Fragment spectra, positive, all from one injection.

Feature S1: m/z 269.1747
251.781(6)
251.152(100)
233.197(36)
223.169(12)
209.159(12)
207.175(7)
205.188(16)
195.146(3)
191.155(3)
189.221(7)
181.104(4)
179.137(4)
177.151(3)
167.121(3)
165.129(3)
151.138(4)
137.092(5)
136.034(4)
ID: Composition C15H25O4+; not identified further. This scan alone may not settle the call. Much of the strong signal is not assigned to this ion. RT 165 s.

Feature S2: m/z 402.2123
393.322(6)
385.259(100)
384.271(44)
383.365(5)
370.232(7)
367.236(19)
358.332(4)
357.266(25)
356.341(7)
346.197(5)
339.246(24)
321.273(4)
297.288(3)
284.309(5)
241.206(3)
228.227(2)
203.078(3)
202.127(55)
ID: Composition C19H32NO8+; not identified further. This scan alone may not settle the call. Much of the strong signal is not assigned to this ion. RT 162 s.

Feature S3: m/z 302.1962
302.195(100) [C15H28NO5+ (precursor)]
202.107(27) [C9H16NO4+ loss of C6H12O]
184.169(2)
162.076(10) [C6H12NO4+ loss of C9H16O]
145.049(2)
128.107(4) [C7H14NO+ loss of C8H14O4]
123.117(30) [C9H15+ loss of C6H13NO5]
102.091(77) [C5H12NO+]
ID: [M+H]+ of C15H27NO5; a weak lead is CC1(C)CC(OC(=O)CCC(=O)O)CC(C)(C)N1CCO or something close to it. (p = 0.51). RT 168 s.
Chance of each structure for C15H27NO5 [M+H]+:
- CC1(C)CC(O)CC(C)(C)N1CCOC(=O)CCC(=O)O, p=0.30
- CC1(C)CC(OC(=O)CCC(=O)O)CC(C)(C)N1CCO, p=0.30
- none of these, p=0.40

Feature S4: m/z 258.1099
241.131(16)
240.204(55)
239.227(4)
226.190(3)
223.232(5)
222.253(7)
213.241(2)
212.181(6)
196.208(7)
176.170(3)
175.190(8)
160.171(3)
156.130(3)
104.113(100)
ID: Tentative composition C8H21NO6P+. This scan alone may not settle the call. Much of the strong signal is not assigned to this ion. RT 160 s.

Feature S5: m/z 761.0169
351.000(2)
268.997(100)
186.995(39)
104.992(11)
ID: Reads as salt cluster ion (C18H27O18Na10+). (p = 0.85). RT 190 s.

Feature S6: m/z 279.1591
261.221(17)
261.185(14)
252.926(37)
243.137(15) [C16H19O2+ loss of 2 H2O]
233.078(18)
212.763(14)
201.873(13)
191.105(17) [C12H15O2+ loss of C4H8O2]
170.924(18)
162.928(14)
149.096(13) [C10H13O+ loss of C6H10O3]
149.023(100) [C8H5O3+ loss of C8H18O]
139.162(12)
137.096(15) [C9H13O+ loss of C7H10O3]
137.010(14)
123.116(20) [C9H15+ loss of C7H8O4]
123.081(27) [C8H11O+ loss of C8H12O3]
95.086(15) [C7H11+ loss of C9H12O4]
ID: C16H23O4+; most likely C16H22O4 as [M+H]+. No structure assigned. (p = 0.86). RT 85 s.

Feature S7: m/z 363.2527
348.413(7)
289.186(7)
236.754(6)
219.904(11)
195.049(6)
149.023(100) [C8H5O3+]
ID: [M+H]+ of C22H34O4; a weak lead is Diheptyl phthalate, CCCCCCCOC(=O)c1ccccc1C(=O)OCCCCCCC or something close to it. Likely class: Benzene and substituted derivatives. (p = 0.69). RT 142 s.
Chance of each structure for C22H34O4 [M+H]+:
- Diheptyl phthalate, CCCCCCCOC(=O)c1ccccc1C(=O)OCCCCCCC, p=0.35
- Diisoheptyl phthalate, CC(C)CCCCOC(=O)c1ccccc1C(=O)OCCCCC(C)C, p=0.05
- none of these, p=0.60

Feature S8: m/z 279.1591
261.153(17)
248.962(13)
243.137(12) [C16H19O2+ loss of 2 H2O]
233.152(19) [C15H21O2+ loss of CH2O2]
229.924(12)
201.046(13)
198.895(26)
173.095(12) [C12H13O+ loss of C4H10O3]
149.023(100) [C8H5O3+ loss of C8H18O]
146.082(19)
145.100(16) [C11H13+ loss of C5H10O4]
135.080(13) [C9H11O+ loss of C7H12O3]
123.117(13) [C9H15+ loss of C7H8O4]
123.080(26) [C8H11O+ loss of C8H12O3]
111.043(13) [C6H7O2+ loss of C10H16O2]
109.101(12) [C8H13+ loss of C8H10O4]
107.085(16) [C8H11+ loss of C8H12O4]
95.085(20) [C7H11+ loss of C9H12O4]
ID: C16H23O4+; most likely C16H22O4 as [M+H]+. No structure assigned. Likely class: Benzene and substituted derivatives. (p = 0.86). RT 150 s.

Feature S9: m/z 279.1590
279.156(84) [C16H23O4+ (precursor)]
261.171(9)
261.149(16) [C16H21O3+ loss of H2O]
252.929(22)
243.791(11)
233.080(14)
219.177(11)
177.128(12) [C12H17O+ loss of C4H6O3]
173.126(10)
163.110(13) [C11H15O+ loss of C5H8O3]
161.014(10)
149.022(100) [C8H5O3+ loss of C8H18O]
133.101(13) [C10H13+ loss of C6H10O4]
123.117(12) [C9H15+ loss of C7H8O4]
109.101(20) [C8H13+ loss of C8H10O4]
105.044(12)
98.102(11)
95.085(19) [C7H11+ loss of C9H12O4]
ID: C16H23O4+; most likely C16H22O4 as [M+H]+. No structure assigned. (p = 0.88). RT 20 s.

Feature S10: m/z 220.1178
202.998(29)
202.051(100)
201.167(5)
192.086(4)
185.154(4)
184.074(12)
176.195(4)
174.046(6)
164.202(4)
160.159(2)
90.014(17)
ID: Composition C9H18NO5+; not identified further. This scan alone may not settle the call. Much of the strong signal is not assigned to this ion. RT 164 s.

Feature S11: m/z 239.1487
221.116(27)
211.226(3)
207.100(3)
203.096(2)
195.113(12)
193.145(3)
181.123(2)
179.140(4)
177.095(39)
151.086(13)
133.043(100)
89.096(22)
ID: Composition C10H23O6+; not identified further. This scan alone may not settle the call. Much of the strong signal is not assigned to this ion. RT 180 s.

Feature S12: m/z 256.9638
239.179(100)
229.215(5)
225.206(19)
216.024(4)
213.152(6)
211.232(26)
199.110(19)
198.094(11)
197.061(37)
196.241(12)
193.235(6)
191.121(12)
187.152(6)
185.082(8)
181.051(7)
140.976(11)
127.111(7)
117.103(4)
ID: Likely inorganic or metal-containing ion. This scan alone may not settle the call. (p = 0.78). RT 11 s.

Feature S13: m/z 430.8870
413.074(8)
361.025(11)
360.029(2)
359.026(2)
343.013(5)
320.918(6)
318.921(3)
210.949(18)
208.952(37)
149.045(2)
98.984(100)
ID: Likely inorganic or metal-containing ion. (p = 0.80). RT 16 s.

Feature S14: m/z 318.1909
318.190(87) [C15H28NO6+ (precursor)]
300.142(10)
229.104(7)
200.162(7)
190.106(12) [C8H16NO4+ loss of C7H12O2]
187.094(7)
169.087(8) [C9H13O3+ loss of C6H15NO3]
157.085(38) [C8H13O3+ loss of C7H15NO3]
146.081(11)
125.059(6) [C7H9O2+ loss of C8H19NO4]
123.117(10) [C9H15+ loss of C6H13NO6]
123.081(8) [C8H11O+ loss of C7H17NO5]
118.086(13)
115.075(24) [C6H11O2+]
101.060(18) [C5H9O2+]
100.112(16)
99.044(100) [C5H7O2+]
97.065(40) [C6H9O+]
ID: C15H28NO6+; most likely C15H24O6 as [M+NH4]+. No structure assigned. (p = 0.87). RT 154 s.

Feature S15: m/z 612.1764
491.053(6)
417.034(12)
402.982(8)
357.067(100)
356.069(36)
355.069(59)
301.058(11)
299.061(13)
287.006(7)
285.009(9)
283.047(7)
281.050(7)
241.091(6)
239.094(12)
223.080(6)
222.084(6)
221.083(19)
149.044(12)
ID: Likely siloxane background ion. This scan alone may not settle the call. (p = 0.77). RT 7 s.

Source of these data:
Sample origin: Homo sapiens
Instrument: LTQ Orbitrap Velos
Run details: treatment: icMERS-CoV infection; time: 36 h; method: lipidomics LC-MS/MS, HSST3 column, positive mode; material: primary lung fibroblasts
Title: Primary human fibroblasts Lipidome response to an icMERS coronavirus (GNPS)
